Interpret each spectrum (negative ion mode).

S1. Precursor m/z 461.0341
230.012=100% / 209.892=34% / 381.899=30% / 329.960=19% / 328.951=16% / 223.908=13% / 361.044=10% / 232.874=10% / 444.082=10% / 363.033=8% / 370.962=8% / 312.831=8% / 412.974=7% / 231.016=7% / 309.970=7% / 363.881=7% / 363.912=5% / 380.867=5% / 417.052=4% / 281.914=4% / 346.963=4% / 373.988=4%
Reads as inorganic or metal-containing ion. (p = 0.65). Energy setting: 35.

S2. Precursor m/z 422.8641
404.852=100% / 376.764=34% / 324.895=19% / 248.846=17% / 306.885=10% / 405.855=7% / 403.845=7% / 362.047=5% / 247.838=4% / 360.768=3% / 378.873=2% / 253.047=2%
Reads as inorganic or metal-containing ion. (p = 0.65). Energy setting: 35.

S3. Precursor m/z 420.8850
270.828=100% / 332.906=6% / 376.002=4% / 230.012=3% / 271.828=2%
Reads as inorganic or metal-containing ion. (p = 0.65). Energy setting: 35.

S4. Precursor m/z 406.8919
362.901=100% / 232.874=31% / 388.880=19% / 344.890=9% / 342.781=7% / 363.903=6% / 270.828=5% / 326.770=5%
Reads as inorganic or metal-containing ion. (p = 0.80). Energy setting: 35.

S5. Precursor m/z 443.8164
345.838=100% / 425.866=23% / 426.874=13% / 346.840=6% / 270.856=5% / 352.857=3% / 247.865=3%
Reads as inorganic or metal-containing ion. (p = 0.80). Energy setting: 35.

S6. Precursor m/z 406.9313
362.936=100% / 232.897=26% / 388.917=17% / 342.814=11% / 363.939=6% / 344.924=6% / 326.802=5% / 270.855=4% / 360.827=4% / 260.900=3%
Reads as inorganic or metal-containing ion. (p = 0.65). Energy setting: 35.

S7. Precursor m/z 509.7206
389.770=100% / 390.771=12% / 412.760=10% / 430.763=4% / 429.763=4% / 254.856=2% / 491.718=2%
Reads as inorganic or metal-containing ion. (p = 0.80). Energy setting: 35.

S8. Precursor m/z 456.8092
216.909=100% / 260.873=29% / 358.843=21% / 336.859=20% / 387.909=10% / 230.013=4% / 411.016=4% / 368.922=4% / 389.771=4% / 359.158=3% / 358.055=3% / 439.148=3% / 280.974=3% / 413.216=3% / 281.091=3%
Reads as inorganic or metal-containing ion. (p = 0.80). Energy setting: 35.

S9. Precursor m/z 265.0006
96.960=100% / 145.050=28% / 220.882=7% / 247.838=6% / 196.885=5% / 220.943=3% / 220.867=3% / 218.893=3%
Reads as inorganic or metal-containing ion. (p = 0.80). Energy setting: 35.

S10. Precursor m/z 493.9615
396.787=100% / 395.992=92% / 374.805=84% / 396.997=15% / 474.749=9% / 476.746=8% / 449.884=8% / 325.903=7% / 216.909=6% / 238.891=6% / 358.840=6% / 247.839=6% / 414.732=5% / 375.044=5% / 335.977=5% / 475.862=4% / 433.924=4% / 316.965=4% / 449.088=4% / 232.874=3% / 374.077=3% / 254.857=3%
Reads as inorganic or metal-containing ion. (p = 0.65). Energy setting: 35.

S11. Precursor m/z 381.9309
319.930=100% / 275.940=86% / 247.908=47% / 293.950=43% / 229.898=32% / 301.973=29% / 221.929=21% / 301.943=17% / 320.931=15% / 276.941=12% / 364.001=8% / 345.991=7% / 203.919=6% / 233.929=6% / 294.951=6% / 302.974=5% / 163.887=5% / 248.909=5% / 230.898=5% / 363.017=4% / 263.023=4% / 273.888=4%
Reads as inorganic or metal-containing ion. (p = 0.65). Energy setting: 35.

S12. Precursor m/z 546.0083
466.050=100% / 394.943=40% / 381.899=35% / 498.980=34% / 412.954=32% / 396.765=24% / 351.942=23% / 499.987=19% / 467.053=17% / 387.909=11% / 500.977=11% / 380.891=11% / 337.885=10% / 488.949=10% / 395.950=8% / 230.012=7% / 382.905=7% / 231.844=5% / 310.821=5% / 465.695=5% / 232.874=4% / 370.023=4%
Reads as inorganic or metal-containing ion. (p = 0.65). Energy setting: 35.

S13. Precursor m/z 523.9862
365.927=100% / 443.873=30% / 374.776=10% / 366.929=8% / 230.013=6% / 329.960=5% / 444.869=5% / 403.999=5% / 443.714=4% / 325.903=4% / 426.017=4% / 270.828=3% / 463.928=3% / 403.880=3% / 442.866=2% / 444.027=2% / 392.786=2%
Reads as inorganic or metal-containing ion. (p = 0.65). Energy setting: 35.

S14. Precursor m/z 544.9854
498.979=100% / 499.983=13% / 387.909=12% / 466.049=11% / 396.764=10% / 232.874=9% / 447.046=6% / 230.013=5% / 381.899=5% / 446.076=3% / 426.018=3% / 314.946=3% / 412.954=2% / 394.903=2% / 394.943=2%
Reads as inorganic or metal-containing ion. (p = 0.80). Energy setting: 35.

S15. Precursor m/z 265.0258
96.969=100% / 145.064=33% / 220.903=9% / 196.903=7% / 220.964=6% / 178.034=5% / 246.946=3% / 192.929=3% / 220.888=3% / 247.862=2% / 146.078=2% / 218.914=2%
Reads as inorganic or metal-containing ion. (p = 0.65). Energy setting: 35.

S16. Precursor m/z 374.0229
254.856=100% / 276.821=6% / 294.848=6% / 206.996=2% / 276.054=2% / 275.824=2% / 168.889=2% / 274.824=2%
Reads as inorganic or metal-containing ion. (p = 0.65). Energy setting: 35.

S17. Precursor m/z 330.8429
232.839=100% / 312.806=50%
Reads as inorganic or metal-containing ion. This scan alone may not settle the call. (p = 0.78). Energy setting: 35.

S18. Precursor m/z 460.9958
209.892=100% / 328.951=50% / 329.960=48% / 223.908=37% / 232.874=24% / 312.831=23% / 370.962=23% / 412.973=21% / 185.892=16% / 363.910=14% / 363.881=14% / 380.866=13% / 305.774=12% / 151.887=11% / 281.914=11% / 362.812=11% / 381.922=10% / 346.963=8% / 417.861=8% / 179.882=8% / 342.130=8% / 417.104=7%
Reads as inorganic or metal-containing ion. (p = 0.65). Energy setting: 35.

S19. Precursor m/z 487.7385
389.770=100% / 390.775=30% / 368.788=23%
Reads as inorganic or metal-containing ion. (p = 0.80). Energy setting: 35.

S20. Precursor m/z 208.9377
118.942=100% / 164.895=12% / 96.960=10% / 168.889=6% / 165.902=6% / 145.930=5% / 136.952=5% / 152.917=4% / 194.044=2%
Reads as inorganic or metal-containing ion. (p = 0.80). Energy setting: 35.

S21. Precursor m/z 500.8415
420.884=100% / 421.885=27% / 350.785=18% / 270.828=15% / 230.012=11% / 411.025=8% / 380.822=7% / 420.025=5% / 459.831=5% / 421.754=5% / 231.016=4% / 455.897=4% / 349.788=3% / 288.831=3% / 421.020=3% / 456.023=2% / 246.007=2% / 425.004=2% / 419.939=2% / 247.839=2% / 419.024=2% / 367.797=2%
Reads as inorganic or metal-containing ion. (p = 0.65). Energy setting: 35.

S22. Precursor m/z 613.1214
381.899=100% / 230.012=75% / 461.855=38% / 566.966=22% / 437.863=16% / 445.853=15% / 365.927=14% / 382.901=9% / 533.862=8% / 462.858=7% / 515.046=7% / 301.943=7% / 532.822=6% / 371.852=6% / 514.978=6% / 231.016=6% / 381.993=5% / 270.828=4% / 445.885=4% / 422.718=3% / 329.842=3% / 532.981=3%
Reads as inorganic or metal-containing ion. (p = 0.65). Energy setting: 35.
